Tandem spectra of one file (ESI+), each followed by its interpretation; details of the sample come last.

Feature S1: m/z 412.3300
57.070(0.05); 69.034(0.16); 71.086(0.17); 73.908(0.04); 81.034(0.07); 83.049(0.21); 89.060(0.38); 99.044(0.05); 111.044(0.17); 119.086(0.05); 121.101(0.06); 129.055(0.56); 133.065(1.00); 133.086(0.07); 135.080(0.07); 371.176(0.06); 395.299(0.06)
Fragments with one fitting formula: 135.080 C9H11O+, 133.086 C6H13O3+, 129.055 C6H9O3+, 121.101 C9H13+, 111.044 C6H7O2+, 89.060 C4H9O2+, 83.049 C5H7O+, 81.034 C5H5O+, 71.086 C5H11+, 69.034 C4H5O+. Possible markers: 89.060 (polyethylene glycol unit). Formula: undetermined. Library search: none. RT 5.6 min.

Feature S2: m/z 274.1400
57.070(0.29) C4H9+; 69.070(0.16) C5H9+; 70.065(0.17) C4H8N+; 71.086(0.20) C5H11+; 81.070(0.19) C6H9+; 83.086(0.18) C6H11+; 84.960(0.39); 88.076(1.00) C4H10NO+; 95.086(0.17) C7H11+; 102.091(0.16) C5H12NO+; 106.086(0.75) C4H12NO2+; 155.973(0.18); 162.024(0.19); 169.045(0.25); 210.951(0.69); 228.961(0.19); 234.162(0.40); 256.263(0.87)
Best ion formula, uncertain: C11H20N3O5+. This spectrum alone may not be enough to confirm it. Confidence 0.72. RT 5.7 min.
Chance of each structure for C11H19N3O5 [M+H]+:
  CC(=O)NC(C)C(=O)NC(C)C(=O)NC(C)C(=O)O (0.44)
  none of these (0.56)

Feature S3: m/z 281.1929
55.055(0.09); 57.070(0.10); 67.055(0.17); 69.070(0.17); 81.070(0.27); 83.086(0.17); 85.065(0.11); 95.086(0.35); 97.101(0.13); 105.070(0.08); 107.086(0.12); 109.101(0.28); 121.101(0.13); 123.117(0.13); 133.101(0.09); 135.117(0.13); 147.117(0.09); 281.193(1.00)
Fragments with one fitting formula: 147.117 C11H15+, 135.117 C10H15+, 133.101 C10H13+, 123.117 C9H15+, 121.101 C9H13+, 109.101 C8H13+, 107.086 C8H11+, 105.070 C8H9+, 97.101 C7H13+, 95.086 C7H11+, 85.065 C5H9O+, 83.086 C6H11+, 81.070 C6H9+, 69.070 C5H9+, 67.055 C5H7+, 57.070 C4H9+, 55.055 C4H7+. Ranked ion formulas (unconfirmed): C17H29OS+ (92% of fragment height). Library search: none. RT 5.8 min.

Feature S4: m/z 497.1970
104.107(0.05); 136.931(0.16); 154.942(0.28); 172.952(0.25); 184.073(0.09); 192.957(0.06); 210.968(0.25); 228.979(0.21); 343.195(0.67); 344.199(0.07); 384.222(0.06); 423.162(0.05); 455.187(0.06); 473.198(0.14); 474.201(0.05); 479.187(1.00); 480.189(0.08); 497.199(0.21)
Losses from the precursor: H2O to 479.187. Fragments with one fitting formula: 104.107 C5H14NO+. Formula: undetermined. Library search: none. RT 6.0 min.

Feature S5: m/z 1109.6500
86.096(0.13) C5H12N+; 104.107(1.00) C5H14NO+; 146.982(0.07) C2H5NaO4P+; 507.247(0.12); 566.323(0.07)
Best ion formula, uncertain: C56H100N2NaO14P2+. Confidence 0.64. RT 6.1 min.

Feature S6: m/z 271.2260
55.055(0.15) C4H7+; 57.070(0.29) C4H9+; 62.990(0.11); 67.055(0.25) C5H7+; 69.070(0.58) C5H9+; 71.086(0.13) C5H11+; 77.006(0.25); 81.070(0.66) C6H9+; 83.086(0.59) C6H11+; 95.086(1.00) C7H11+; 97.101(0.48) C7H13+; 109.101(0.76) C8H13+; 111.117(0.25) C8H15+; 123.117(0.43) C9H15+; 125.133(0.14) C9H17+; 135.117(0.32) C10H15+; 137.133(0.21) C10H17+; 151.149(0.17) C11H19+
Ion C16H31O3+, likely [M+H]+ of C16H30O3; structure open. Confidence 0.81. RT 6.3 min.

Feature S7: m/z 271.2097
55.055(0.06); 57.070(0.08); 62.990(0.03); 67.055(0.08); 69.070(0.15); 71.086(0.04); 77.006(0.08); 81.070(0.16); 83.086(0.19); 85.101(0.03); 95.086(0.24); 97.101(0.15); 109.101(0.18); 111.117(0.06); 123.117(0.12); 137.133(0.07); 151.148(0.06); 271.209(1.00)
Fragments with one fitting formula: 151.148 C11H19+, 137.133 C10H17+, 123.117 C9H15+, 111.117 C8H15+, 109.101 C8H13+, 97.101 C7H13+, 95.086 C7H11+, 85.101 C6H13+, 83.086 C6H11+, 81.070 C6H9+, 71.086 C5H11+, 69.070 C5H9+, 67.055 C5H7+, 57.070 C4H9+, 55.055 C4H7+. Ranked ion formulas (unconfirmed): C16H31OS+ (100% of fragment height). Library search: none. RT 6.3 min.

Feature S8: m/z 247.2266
57.070(0.63) C4H9+; 71.086(0.53) C5H11+; 85.101(0.48) C6H13+; 89.060(1.00); 95.085(0.05) C7H11+; 107.070(0.54) C4H11O3+; 121.101(0.07) C9H13+; 124.087(0.21); 135.117(0.06) C10H15+
Tentatively 2-(2-decoxyethoxy)ethanol, CCCCCCCCCCOCCOCCO or a related isomer (C14H30O3, [M+H]+). Class: Organooxygen compounds. Confidence 0.69. RT 6.3 min.
Chance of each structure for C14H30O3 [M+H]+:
  2-(2-decoxyethoxy)ethanol, CCCCCCCCCCOCCOCCO (0.69)
  none of these (0.31)

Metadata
Source: Mus musculus
Mass spectrometer: Q Exactive
Health: healthy
Treatment: control (no sleep deprivation)
Method: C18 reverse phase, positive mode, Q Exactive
Strain: C57BL/6N
Extract: methanol-water (4:1)
Material: serum
Title: ONR Primary - plasma
Repository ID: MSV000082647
